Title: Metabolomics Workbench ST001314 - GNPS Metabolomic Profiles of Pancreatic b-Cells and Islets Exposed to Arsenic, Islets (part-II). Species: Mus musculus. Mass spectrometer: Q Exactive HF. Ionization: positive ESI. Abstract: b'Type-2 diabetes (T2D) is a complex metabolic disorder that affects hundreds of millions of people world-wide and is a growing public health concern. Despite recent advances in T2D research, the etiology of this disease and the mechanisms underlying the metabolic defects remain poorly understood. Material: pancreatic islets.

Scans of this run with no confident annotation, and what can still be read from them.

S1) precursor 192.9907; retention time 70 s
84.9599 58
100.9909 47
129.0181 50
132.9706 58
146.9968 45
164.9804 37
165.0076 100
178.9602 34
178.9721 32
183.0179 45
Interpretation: Likely inorganic or metal-containing ion. A better scan would help confirm this.

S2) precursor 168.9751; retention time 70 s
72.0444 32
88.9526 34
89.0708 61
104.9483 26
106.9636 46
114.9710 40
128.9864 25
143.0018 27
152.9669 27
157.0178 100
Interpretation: Likely inorganic or metal-containing ion.

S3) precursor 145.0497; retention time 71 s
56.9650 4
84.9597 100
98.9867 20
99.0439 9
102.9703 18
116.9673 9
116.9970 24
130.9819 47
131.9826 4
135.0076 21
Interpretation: Tentative composition C6H9O4+. Some main peaks are unassigned, so the spectrum may be mixed.
